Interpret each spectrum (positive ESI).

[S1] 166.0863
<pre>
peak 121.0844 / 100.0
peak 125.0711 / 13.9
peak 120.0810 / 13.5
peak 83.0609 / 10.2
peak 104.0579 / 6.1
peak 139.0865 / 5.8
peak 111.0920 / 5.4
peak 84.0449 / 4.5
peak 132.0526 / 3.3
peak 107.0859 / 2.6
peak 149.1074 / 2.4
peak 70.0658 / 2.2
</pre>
Ion C9H12NO2+, likely [M+H]+ of C9H11NO2; structure open. Much of the strong signal is not assigned to this ion. Observed at 4.0 min.

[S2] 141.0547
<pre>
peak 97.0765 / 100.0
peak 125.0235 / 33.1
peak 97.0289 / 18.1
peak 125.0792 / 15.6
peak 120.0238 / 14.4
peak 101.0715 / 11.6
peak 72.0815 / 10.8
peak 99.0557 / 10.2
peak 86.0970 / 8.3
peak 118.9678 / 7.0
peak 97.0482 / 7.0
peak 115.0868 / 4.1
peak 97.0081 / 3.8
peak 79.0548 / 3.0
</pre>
Composition C7H9O3+; not identified further. A better scan would help confirm this. Much of the strong signal is not assigned to this ion. Observed at 4.0 min.

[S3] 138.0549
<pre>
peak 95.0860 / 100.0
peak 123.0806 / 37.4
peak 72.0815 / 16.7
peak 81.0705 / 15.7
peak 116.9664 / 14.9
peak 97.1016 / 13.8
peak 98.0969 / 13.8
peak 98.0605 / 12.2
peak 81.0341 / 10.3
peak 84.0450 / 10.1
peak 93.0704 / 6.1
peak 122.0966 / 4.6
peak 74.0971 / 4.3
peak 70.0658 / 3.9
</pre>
Tentative composition C7H8NO2+. May be an in-source fragment. Much of the strong signal is not assigned to this ion. Observed at 4.0 min.

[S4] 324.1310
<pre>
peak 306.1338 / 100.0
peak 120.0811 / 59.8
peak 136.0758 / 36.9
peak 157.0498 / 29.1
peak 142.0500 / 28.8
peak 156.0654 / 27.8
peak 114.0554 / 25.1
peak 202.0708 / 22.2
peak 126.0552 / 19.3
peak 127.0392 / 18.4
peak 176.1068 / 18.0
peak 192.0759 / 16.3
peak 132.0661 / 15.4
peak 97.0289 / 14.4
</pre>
Low-mass fragments fit 157.0498 C7H9O4+, 156.0654 C7H10NO3+, 142.0500 C6H8NO3+, 136.0758 C8H10NO+, 132.0661 C5H10NO3+, 127.0392 C6H7O3+, 126.0552 C6H8NO2+, 120.0811 C8H10N+, 114.0554 C5H8NO2+, 97.0289 C5H5O2+. Possible markers: 136.0758 (tyrosine immonium), 120.0811 (phenylalanine immonium). Observed at 4.1 min.

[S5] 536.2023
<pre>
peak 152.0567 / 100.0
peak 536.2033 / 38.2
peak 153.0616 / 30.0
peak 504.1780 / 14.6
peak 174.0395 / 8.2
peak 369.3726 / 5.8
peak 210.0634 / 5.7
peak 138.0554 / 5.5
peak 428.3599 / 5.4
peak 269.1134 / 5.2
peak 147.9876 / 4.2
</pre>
Mass differences fit CH4O to 504.1780. Low-mass fragments fit 138.0554 C7H8NO2+. Observed at 4.3 min.

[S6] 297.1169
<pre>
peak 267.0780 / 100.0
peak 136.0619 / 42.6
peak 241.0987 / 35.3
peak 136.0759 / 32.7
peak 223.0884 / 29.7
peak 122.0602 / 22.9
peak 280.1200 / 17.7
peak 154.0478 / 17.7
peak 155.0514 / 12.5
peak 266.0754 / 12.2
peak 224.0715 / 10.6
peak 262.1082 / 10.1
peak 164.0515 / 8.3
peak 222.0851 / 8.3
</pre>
Composition C10H18N4NaO5+; not identified further. This ion alone may not settle the call. Much of the strong signal is not assigned to this ion. Observed at 4.5 min.

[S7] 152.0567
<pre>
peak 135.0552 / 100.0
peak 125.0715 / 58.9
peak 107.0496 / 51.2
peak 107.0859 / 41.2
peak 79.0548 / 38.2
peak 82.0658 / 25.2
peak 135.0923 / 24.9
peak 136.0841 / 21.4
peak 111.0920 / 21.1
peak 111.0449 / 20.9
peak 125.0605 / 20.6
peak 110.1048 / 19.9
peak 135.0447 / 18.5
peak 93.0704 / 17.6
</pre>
Tentative composition C5H6N5O+. Much of the strong signal is not assigned to this ion. Observed at 4.6 min.

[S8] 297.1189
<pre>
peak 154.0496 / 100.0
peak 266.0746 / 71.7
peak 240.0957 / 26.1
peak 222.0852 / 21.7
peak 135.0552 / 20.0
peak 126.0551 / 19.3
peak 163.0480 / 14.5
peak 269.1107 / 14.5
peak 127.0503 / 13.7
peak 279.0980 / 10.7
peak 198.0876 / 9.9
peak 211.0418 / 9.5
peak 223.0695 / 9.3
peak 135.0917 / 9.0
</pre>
Low-mass fragments fit 154.0496 C7H8NO3+, 135.0917 C8H11N2+, 135.0552 C7H7N2O+, 127.0503 C5H7N2O2+, 126.0551 C6H8NO2+. Observed at 4.8 min.

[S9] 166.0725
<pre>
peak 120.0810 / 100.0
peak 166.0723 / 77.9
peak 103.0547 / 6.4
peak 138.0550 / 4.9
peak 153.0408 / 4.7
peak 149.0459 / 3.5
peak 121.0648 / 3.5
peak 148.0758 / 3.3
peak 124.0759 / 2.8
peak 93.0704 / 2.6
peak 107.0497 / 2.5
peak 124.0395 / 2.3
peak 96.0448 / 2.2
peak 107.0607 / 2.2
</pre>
Tentative composition C6H8N5O+. Observed at 5.3 min.

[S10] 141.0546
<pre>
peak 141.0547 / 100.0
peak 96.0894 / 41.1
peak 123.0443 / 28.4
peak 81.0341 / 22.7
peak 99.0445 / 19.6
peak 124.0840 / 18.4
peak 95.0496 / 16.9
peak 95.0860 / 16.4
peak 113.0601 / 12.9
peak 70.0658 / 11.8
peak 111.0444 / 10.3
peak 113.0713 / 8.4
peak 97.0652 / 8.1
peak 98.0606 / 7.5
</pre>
Mass differences fit H2O to 123.0443, C2H2O to 99.0445, CH2O2 to 95.0496, C2H4O2 to 81.0341. Low-mass fragments fit 123.0443 C7H7O2+, 113.0601 C6H9O2+, 111.0444 C6H7O2+, 99.0445 C5H7O2+, 97.0652 C6H9O+, 95.0496 C6H7O+, 81.0341 C5H5O+. Observed at 5.4 min.

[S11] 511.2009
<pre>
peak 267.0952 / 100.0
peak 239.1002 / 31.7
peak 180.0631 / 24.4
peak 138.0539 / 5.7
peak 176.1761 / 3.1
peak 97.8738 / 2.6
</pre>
Tentative composition C20H32N4NaO10+. Estimated probability 0.56. Observed at 5.6 min.
Peaks:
  180.0631: C7H11NNaO3+
  239.1002: C9H16N2NaO4+
  267.0952: C10H16N2NaO5+

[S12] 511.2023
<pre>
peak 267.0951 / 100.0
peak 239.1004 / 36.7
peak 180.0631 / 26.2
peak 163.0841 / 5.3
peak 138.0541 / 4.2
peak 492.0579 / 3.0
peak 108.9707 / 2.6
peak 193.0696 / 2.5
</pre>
Tentative composition C20H32N4NaO10+. Estimated probability 0.56. Observed at 5.6 min.
Peaks:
  163.0841: C7H12N2NaO+
  180.0631: C7H11NNaO3+
  239.1004: C9H16N2NaO4+
  267.0951: C10H16N2NaO5+

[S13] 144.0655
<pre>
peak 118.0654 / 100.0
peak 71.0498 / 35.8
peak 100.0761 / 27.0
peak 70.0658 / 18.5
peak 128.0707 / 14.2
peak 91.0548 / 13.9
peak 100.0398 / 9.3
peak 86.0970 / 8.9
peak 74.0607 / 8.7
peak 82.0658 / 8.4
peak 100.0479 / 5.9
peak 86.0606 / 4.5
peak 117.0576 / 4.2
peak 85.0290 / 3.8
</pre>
Composition C6H10NO3+; not identified further. Much of the strong signal is not assigned to this ion. Observed at 5.6 min.

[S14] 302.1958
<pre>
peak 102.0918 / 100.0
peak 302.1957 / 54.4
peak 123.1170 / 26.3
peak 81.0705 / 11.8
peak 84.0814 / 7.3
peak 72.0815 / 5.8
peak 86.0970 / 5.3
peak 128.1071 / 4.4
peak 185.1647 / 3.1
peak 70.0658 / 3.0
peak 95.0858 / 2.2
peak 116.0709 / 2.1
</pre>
Tentatively CC1(C)CC(OC(=O)CCC(=O)O)CC(C)(C)N1CCO or a related isomer (C15H27NO5, [M+H]+). Estimated probability 0.52. Observed at 5.7 min.
Possible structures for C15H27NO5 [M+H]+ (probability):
  CC1(C)CC(OC(=O)CCC(=O)O)CC(C)(C)N1CCO: 33%
  CC1(C)CC(O)CC(C)(C)N1CCOC(=O)CCC(=O)O: 7%
  CCON1C(C)(C)CC(OC(=O)CCC(=O)O)CC1(C)C: 3%
  something else: 57%
Peaks:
  72.0815: C4H10N+
  81.0705: C6H9+
  84.0814: C5H10N+
  86.0970: C5H12N+
  102.0918: C5H12NO+
  123.1170: C9H15+
  128.1071: C7H14NO+
  302.1957: precursor

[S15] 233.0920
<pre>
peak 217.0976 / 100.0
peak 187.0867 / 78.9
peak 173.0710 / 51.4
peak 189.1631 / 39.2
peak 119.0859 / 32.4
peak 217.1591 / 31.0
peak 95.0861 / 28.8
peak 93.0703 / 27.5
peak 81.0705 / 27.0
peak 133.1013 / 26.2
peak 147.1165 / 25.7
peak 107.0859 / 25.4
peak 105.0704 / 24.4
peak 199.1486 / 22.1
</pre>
Tentative composition C12H13N2O3+. Estimated probability 0.65. Observed at 5.9 min.
Peaks:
  81.0705: C6H9+
  93.0703: C7H9+
  105.0704: C8H9+
  107.0859: C8H11+
  119.0859: C9H11+
  133.1013: C10H13+ (C2N2O3 lost)
  173.0710: C10H9N2O+ (C2H4O2 lost)
  187.0867: C11H11N2O+ (CH2O2 lost)

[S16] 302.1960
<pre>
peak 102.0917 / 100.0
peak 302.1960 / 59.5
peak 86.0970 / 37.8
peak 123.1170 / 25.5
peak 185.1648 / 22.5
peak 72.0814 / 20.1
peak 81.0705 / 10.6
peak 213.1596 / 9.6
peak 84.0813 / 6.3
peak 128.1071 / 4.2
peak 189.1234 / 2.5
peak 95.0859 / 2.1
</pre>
Ion C15H28NO5+, likely [M+H]+ of C15H27NO5; structure open. Estimated probability 0.70. Observed at 6.1 min.
Possible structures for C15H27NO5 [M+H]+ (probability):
  CC1(C)CC(OC(=O)CCC(=O)O)CC(C)(C)N1CCO: 18%
  CCON1C(C)(C)CC(OC(=O)CCC(=O)O)CC1(C)C: 5%
  something else: 77%
Peaks:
  72.0814: C4H10N+
  81.0705: C6H9+
  84.0813: C5H10N+
  86.0970: C5H12N+
  102.0917: C5H12NO+
  123.1170: C9H15+
  128.1071: C7H14NO+
  302.1960: precursor

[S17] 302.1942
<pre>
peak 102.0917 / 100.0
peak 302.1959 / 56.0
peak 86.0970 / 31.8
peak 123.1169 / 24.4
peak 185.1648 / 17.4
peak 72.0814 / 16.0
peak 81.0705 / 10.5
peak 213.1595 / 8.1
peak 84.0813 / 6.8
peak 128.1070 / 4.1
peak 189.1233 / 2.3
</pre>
Ion C15H28NO5+, likely [M+H]+ of C15H27NO5; structure open. Estimated probability 0.70. Observed at 6.2 min.
Possible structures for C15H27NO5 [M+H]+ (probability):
  CC1(C)CC(OC(=O)CCC(=O)O)CC(C)(C)N1CCO: 18%
  CCON1C(C)(C)CC(OC(=O)CCC(=O)O)CC1(C)C: 5%
  something else: 77%
Peaks:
  72.0814: C4H10N+
  81.0705: C6H9+
  84.0813: C5H10N+
  86.0970: C5H12N+
  102.0917: C5H12NO+
  123.1169: C9H15+
  128.1070: C7H14NO+
  302.1959: precursor

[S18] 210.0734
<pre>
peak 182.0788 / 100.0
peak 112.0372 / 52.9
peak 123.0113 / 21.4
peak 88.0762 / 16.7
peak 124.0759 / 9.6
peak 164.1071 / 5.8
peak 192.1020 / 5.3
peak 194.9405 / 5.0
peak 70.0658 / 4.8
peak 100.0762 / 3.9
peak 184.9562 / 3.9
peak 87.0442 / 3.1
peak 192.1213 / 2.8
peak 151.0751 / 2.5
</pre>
Ranked ion formulas (unconfirmed): C8H13NNaO4+ (53% of fragment height). Mass differences fit CO to 182.0788. Low-mass fragments fit 124.0759 C7H10NO+, 88.0762 C4H10NO+. Observed at 6.4 min.

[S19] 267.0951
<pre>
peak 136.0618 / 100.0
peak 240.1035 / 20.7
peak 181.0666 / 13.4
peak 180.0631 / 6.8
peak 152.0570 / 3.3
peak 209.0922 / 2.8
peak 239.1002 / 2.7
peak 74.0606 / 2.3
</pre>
Ion C10H16N2NaO5+, likely [M+Na]+ of C10H16N2O5; structure open. Likely class: Carboxylic acids and derivatives. This ion alone may not settle the call. Estimated probability 0.87. Observed at 6.8 min.
Peaks:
  180.0631: C7H11NNaO3+ (C3H5NO2 lost)

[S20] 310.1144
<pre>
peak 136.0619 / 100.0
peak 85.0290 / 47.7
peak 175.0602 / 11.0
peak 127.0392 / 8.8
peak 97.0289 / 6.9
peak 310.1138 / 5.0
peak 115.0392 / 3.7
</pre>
Tentatively CC(=O)OC1C(CO)OC(n2cnc3c(N)ncnc32)C1O or a related isomer (C12H15N5O5, [M+H]+). Likely class: Purine nucleosides. Estimated probability 0.51. Observed at 7.0 min.
Possible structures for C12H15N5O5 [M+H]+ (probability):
  CC(=O)OC1C(O)C(CO)OC1n1cnc2c(N)ncnc21: 24%
  CC(=O)OC1C(CO)OC(n2cnc3c(N)ncnc32)C1O: 16%
  something else: 60%
Peaks:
  85.0290: C4H5O2+
  97.0289: C5H5O2+
  127.0392: C6H7O3+
  136.0619: C5H6N5+
  175.0602: C7H11O5+
  310.1138: precursor

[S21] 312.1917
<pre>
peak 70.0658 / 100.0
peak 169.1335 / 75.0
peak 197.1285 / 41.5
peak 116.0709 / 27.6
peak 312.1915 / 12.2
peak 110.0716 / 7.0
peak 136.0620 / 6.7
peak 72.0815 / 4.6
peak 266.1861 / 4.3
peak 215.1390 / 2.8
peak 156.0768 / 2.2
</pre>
Tentatively Pro-Val-Pro, CC(C)C(NC(=O)C1CCCN1)C(=O)N1CCCC1C(=O)O or a related isomer (C15H25N3O4, [M+H]+). Likely class: Carboxylic acids and derivatives. Estimated probability 0.63. Observed at 7.0 min.
Possible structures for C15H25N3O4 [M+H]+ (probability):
  Pro-Val-Pro, CC(C)C(NC(=O)C1CCCN1)C(=O)N1CCCC1C(=O)O: 63%
  Val-pro-pro, CC(C)C(N)C(=O)N1CCCC1C(=O)N1CCCC1C(=O)O: 6%
  something else: 31%
Peaks:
  70.0658: C4H8N+
  72.0815: C4H10N+
  110.0716: C5H8N3+
  116.0709: C5H10NO2+
  169.1335: C9H17N2O+
  197.1285: C10H17N2O2+
  266.1861: C14H24N3O2+ (CH2O2 lost)
  312.1915: precursor

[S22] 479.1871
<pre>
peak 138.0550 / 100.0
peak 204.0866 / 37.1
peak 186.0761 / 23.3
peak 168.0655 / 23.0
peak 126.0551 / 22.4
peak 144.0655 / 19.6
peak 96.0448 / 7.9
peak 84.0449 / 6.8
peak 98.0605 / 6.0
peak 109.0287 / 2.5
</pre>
Likely (NAG)(NAM)-None, CC(=O)NC1C(OC2C(CO)OC(O)C(NC(C)=O)C2OC(C)C(=O)O)OC(CO)C(O)C1O or a close isomer (C19H32N2O13, [M+H-H2O]+). Likely class: Organooxygen compounds. Estimated probability 0.82. Observed at 7.2 min.
Possible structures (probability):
  (NAG)(NAM)-None, CC(=O)NC1C(OC2C(CO)OC(O)C(NC(C)=O)C2OC(C)C(=O)O)OC(CO)C(O)C1O as [M+H-H2O]+: 24%
  (NAG)(anNAM)-None, CC(=O)NC1C(OC2C3COC(O3)C(NC(C)=O)C2OC(C)C(=O)O)OC(CO)C(O)C1O as [M+H]+: 7%
  beta-MurNAc-(1->4)-GlcpNAc, CC(=O)NC1C(O)OC(CO)C(OC2OC(CO)C(O)C(OC(C)C(=O)O)C2NC(C)=O)C1O as [M+H-H2O]+: 7%
  CC(=O)NC1C(OC(=O)C(C)OC2C(O)C(CO)OC(O)C2NC(C)=O)OC(CO)C(O)C1O as [M+H-H2O]+: 3%
  something else: 59%
Peaks:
  84.0449: C4H6NO+
  96.0448: C5H6NO+
  98.0605: C5H8NO+
  126.0551: C6H8NO2+
  138.0550: C7H8NO2+
  144.0655: C6H10NO3+
  168.0655: C8H10NO3+
  186.0761: C8H12NO4+
  204.0866: C8H14NO5+

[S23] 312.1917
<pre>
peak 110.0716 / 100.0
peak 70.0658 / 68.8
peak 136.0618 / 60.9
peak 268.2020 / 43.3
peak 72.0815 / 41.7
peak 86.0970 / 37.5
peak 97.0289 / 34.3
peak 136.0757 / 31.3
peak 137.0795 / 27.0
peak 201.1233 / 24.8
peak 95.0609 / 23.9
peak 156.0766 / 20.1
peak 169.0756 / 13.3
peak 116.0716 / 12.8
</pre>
Ion C15H26N3O4+, likely [M+H]+ of C15H25N3O4; structure open. A better scan would help confirm this. Estimated probability 0.91. Observed at 7.3 min.
Peaks:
  70.0658: C4H8N+
  72.0815: C4H10N+
  86.0970: C5H12N+
  95.0609: C5H7N2+
  97.0289: C5H5O2+
  110.0716: C5H8N3+
  116.0716: C5H10NO2+
  136.0757: C8H10NO+
  156.0766: C6H10N3O2+
  169.0756: C11H9N2+
  201.1233: C9H17N2O3+
  268.2020: C14H26N3O2+ (CO2 lost)

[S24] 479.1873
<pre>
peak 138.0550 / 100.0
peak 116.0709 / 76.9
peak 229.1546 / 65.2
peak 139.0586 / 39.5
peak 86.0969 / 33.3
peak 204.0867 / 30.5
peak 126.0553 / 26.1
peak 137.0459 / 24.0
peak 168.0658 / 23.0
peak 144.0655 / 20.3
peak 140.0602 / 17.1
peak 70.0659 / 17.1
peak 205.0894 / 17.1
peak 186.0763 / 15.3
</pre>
Likely (NAG)(NAM)-None, CC(=O)NC1C(OC2C(CO)OC(O)C(NC(C)=O)C2OC(C)C(=O)O)OC(CO)C(O)C1O or a close isomer (C19H32N2O13, [M+H-H2O]+). Likely class: Organooxygen compounds. Estimated probability 0.74. Observed at 7.3 min.
Possible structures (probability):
  (NAG)(NAM)-None, CC(=O)NC1C(OC2C(CO)OC(O)C(NC(C)=O)C2OC(C)C(=O)O)OC(CO)C(O)C1O as [M+H-H2O]+: 7%
  (NAG)(anNAM)-None, CC(=O)NC1C(OC2C3COC(O3)C(NC(C)=O)C2OC(C)C(=O)O)OC(CO)C(O)C1O as [M+H]+: 4%
  something else: 89%
Peaks:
  70.0659: C4H8N+
  86.0969: C5H12N+
  116.0709: C5H10NO2+
  126.0553: C6H8NO2+
  138.0550: C7H8NO2+
  144.0655: C6H10NO3+
  168.0658: C8H10NO3+
  186.0763: C8H12NO4+
  204.0867: C8H14NO5+
  205.0894: C15H11N+•
  229.1546: C11H21N2O3+

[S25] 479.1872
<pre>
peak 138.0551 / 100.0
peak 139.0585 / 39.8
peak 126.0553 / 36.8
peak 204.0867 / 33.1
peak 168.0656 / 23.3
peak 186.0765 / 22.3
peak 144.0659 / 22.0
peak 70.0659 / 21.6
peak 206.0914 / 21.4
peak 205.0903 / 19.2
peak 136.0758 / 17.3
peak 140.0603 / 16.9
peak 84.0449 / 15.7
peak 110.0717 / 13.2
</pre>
Likely (NAG)(NAM)-None, CC(=O)NC1C(OC2C(CO)OC(O)C(NC(C)=O)C2OC(C)C(=O)O)OC(CO)C(O)C1O or a close isomer (C19H32N2O13, [M+H-H2O]+). Likely class: Organooxygen compounds. Estimated probability 0.76. Observed at 7.4 min.
Possible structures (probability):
  (NAG)(NAM)-None, CC(=O)NC1C(OC2C(CO)OC(O)C(NC(C)=O)C2OC(C)C(=O)O)OC(CO)C(O)C1O as [M+H-H2O]+: 7%
  (NAG)(anNAM)-None, CC(=O)NC1C(OC2C3COC(O3)C(NC(C)=O)C2OC(C)C(=O)O)OC(CO)C(O)C1O as [M+H]+: 4%
  something else: 89%
Peaks:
  70.0659: C4H8N+
  84.0449: C4H6NO+
  126.0553: C6H8NO2+
  136.0758: C8H10NO+
  138.0551: C7H8NO2+
  144.0659: C6H10NO3+
  168.0656: C8H10NO3+
  186.0765: C8H12NO4+
  204.0867: C8H14NO5+

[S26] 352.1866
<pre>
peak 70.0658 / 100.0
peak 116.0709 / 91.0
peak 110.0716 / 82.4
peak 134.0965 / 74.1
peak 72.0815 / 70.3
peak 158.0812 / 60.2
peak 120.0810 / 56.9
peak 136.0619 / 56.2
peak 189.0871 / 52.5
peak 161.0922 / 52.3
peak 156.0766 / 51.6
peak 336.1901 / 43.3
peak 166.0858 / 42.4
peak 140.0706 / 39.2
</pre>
Ion C17H26N3O5+, likely [M+H]+ of C17H25N3O5; structure open. Estimated probability 0.80. Observed at 7.5 min.
Peaks:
  70.0658: C4H8N+
  72.0815: C4H10N+
  110.0716: C5H8N3+
  116.0709: C5H10NO2+
  120.0810: C8H10N+
  134.0965: C9H12N+
  140.0706: C7H10NO2+
  156.0766: C6H10N3O2+
  158.0812: C7H12NO3+
  161.0922: C6H13N2O3+
  166.0858: C9H12NO2+
  189.0871: C7H13N2O4+

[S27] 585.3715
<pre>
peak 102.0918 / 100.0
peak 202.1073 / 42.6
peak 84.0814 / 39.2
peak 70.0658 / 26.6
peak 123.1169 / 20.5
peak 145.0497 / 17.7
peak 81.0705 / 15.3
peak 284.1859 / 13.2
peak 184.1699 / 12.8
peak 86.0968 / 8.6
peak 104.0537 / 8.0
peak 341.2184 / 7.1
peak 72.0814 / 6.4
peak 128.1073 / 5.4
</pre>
Ranked ion formulas (unconfirmed): C34H53N2O4S+ (79% of fragment height). Low-mass fragments fit 145.0497 C6H9O4+, 128.1073 C7H14NO+, 123.1169 C9H15+, 102.0918 C5H12NO+, 86.0968 C5H12N+, 84.0814 C5H10N+, 72.0814 C4H10N+. Possible markers: 84.0814 (lysine or pipecolate immonium). Observed at 7.6 min.

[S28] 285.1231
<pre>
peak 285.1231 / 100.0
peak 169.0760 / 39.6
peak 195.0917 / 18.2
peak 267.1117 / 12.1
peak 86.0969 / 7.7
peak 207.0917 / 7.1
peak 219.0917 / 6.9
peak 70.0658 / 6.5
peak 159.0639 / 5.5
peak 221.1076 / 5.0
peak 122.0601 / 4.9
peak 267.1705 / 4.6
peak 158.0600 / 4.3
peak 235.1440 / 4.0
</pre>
Ion C16H17N2O3+, likely [M+H]+ of C16H16N2O3; structure open. Estimated probability 0.85. Observed at 7.7 min.
Possible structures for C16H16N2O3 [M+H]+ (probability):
  4-benzo[g]quinoxalin-3-ylbutane-1,2,3-triol, OCC(O)C(O)Cc1cnc2cc3ccccc3cc2n1: 12%
  5-(9H-pyrido[3,4-b]indol-1-yl)pent-4-ene-1,2,3-triol, OCC(O)C(O)C=Cc1nccc2c1[nH]c1ccccc12: 12%
  something else: 76%
Peaks:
  70.0658: C4H8N+
  122.0601: C7H8NO+
  158.0600: C10H8NO+
  169.0760: C11H9N2+
  195.0917: C13H11N2+ (C3H6O3 lost)
  207.0917: C14H11N2+ (C2H6O3 lost)
  219.0917: C15H11N2+ (CH6O3 lost)
  221.1076: C15H13N2+ (CH2O2 + H2O lost)
  285.1231: precursor

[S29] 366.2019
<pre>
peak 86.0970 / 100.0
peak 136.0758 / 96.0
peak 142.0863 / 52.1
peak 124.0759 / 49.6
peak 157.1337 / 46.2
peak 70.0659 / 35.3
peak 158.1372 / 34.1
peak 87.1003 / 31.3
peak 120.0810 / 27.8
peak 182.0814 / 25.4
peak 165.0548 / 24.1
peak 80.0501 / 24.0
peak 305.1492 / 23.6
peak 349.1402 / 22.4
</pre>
Ion C18H28N3O5+, likely [M+H]+ of C18H27N3O5; structure open. Estimated probability 0.77. Observed at 7.8 min.
Possible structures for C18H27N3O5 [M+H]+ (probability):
  Ala-Leu-Tyr, CC(C)CC(NC(=O)C(C)N)C(=O)NC(Cc1ccc(O)cc1)C(=O)O: 8%
  Leu-Ala-Tyr, CC(C)CC(N)C(=O)NC(C)C(=O)NC(Cc1ccc(O)cc1)C(=O)O: 5%
  Ile-Ala-Tyr, CCC(C)C(N)C(=O)NC(C)C(=O)NC(Cc1ccc(O)cc1)C(=O)O: 5%
  something else: 82%
Peaks:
  70.0659: C4H8N+
  80.0501: C5H6N+
  86.0970: C5H12N+
  120.0810: C8H10N+
  124.0759: C7H10NO+
  136.0758: C8H10NO+
  142.0863: C7H12NO2+
  157.1337: C8H17N2O+
  165.0548: C9H9O3+
  182.0814: C9H12NO3+
  305.1492: C16H21N2O4+ (C2H7NO lost)

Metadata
MS platform: Q Exactive
Medium: modified MYM agar
Extract: ethyl acetate
Run type: medium control
Dataset: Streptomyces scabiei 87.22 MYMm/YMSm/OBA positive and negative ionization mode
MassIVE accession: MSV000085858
